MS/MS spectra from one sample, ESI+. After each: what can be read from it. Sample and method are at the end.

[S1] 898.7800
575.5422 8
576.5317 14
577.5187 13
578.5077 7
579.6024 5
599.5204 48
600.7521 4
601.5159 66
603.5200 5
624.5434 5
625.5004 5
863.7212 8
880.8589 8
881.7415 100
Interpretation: Composition C57H104NO6+; not identified further. Retention time: 1629 s.

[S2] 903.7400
599.4325 6 C37H59O6+
601.4438 11
603.4459 3
621.4470 68 C38H62NaO5+
622.4331 4
623.4274 100 C37H60NaO6+
624.4141 4
625.4664 6
885.7050 6
Interpretation: C57H100NaO6+; most likely C57H100O6 as [M+Na]+. No structure assigned. This scan alone may not settle the call. Retention time: 1634 s.

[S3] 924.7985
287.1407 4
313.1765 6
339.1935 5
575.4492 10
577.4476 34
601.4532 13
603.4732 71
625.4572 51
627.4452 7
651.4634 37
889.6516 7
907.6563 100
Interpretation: Composition C59H106NO6+; not identified further. This scan alone may not settle the call. Much of the strong signal is not assigned to this ion. Retention time: 1648 s.

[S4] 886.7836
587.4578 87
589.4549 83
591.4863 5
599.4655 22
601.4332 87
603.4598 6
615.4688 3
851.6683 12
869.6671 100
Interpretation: Tentative composition C56H104NO6+. Much of the strong signal is not assigned to this ion. Retention time: 1644 s.

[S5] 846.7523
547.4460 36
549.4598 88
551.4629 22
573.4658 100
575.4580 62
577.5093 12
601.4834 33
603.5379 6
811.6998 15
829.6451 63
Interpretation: Tentative composition C53H100NO6+. This scan alone may not settle the call. Much of the strong signal is not assigned to this ion. Retention time: 1636 s.

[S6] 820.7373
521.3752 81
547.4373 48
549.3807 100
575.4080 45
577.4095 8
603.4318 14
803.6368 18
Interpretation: Composition C51H98NO6+; not identified further. This scan alone may not settle the call. Much of the strong signal is not assigned to this ion. Retention time: 1622 s.

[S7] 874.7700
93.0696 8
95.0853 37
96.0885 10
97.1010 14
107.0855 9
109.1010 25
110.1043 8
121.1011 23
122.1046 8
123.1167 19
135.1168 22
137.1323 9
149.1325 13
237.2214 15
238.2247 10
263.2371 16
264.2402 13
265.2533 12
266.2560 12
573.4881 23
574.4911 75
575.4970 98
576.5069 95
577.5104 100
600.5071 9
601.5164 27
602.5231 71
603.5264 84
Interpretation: Fragments with one fitting formula: 149.1325 C11H17+, 137.1323 C10H17+, 135.1168 C10H15+, 123.1167 C9H15+, 121.1011 C9H13+, 109.1010 C8H13+, 107.0855 C8H11+, 97.1010 C7H13+, 95.0853 C7H11+, 93.0696 C7H9+. Formula: undetermined. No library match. Retention time: 1628 s.

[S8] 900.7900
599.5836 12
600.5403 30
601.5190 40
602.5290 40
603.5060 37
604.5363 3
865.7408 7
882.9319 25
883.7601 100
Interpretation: Tentative composition C57H104NO6+. Likely class: Glycerolipids. What was isolated is the M+2 isotope of that ion. Retention time: 1632 s.

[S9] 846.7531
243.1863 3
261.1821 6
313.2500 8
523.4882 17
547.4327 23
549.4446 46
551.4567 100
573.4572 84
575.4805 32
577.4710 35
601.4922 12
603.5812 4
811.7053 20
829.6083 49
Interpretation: Tentative composition C53H100NO6+. Much of the strong signal is not assigned to this ion. Retention time: 1646 s.

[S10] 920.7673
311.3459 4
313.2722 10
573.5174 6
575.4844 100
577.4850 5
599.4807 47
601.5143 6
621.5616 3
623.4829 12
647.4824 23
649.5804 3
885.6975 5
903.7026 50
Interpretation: Tentative composition C59H102NO6+. Much of the strong signal is not assigned to this ion. Retention time: 1618 s.

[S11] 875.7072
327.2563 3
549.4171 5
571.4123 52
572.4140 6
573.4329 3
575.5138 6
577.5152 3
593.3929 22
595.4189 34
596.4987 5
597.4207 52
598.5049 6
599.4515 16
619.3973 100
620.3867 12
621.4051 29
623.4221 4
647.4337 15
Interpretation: Composition C55H96NaO6+; not identified further. This scan alone may not settle the call. Much of the strong signal is not assigned to this ion. Retention time: 1619 s.

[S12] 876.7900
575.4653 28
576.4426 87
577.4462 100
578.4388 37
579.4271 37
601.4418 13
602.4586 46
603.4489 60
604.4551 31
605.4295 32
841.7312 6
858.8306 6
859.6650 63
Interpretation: Tentative composition C55H104NO6+. What was isolated is the M+2 isotope of that ion. Retention time: 1655 s.

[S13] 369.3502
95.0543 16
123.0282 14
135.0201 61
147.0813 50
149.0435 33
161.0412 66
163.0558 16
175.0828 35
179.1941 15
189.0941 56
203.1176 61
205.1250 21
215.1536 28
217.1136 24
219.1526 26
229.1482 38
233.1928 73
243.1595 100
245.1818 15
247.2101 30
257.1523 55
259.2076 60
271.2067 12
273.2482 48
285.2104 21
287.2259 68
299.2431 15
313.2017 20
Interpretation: Composition C27H45+; not identified further. This scan alone may not settle the call. Much of the strong signal is not assigned to this ion. Retention time: 1651 s.

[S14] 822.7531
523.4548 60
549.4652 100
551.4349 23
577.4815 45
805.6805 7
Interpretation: Tentative composition C51H100NO6+. This scan alone may not settle the call. Much of the strong signal is not assigned to this ion. Retention time: 1653 s.

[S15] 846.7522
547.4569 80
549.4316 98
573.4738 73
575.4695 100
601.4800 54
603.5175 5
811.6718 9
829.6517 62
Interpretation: Composition C53H100NO6+; not identified further. This scan alone may not settle the call. Retention time: 1626 s.

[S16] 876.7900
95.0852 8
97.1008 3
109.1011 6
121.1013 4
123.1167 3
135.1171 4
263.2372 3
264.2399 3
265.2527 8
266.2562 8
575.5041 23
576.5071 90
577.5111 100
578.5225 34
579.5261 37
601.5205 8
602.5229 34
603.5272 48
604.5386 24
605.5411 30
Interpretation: Tentative composition C55H104NO6+. What was isolated is the M+2 isotope of that ion. Retention time: 1655 s.

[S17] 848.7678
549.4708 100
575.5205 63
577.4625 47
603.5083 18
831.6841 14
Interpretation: Tentative composition C53H102NO6+. This scan alone may not settle the call. Retention time: 1652 s.

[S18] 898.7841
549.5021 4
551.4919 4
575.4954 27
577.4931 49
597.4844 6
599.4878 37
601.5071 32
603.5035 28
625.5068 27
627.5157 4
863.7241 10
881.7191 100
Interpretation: Composition C57H104NO6+; not identified further. Much of the strong signal is not assigned to this ion. Retention time: 1646 s.

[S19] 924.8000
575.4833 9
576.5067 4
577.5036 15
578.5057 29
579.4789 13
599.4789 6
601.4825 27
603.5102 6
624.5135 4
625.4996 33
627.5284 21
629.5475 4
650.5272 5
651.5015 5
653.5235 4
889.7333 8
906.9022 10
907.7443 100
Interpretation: Composition C59H106NO6+; not identified further. This scan alone may not settle the call. Much of the strong signal is not assigned to this ion. Retention time: 1640 s.

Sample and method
MS platform: LTQ Velos ETD
Run type: pooled QC
Method: LC-MS/MS lipidomics positive mode
Title: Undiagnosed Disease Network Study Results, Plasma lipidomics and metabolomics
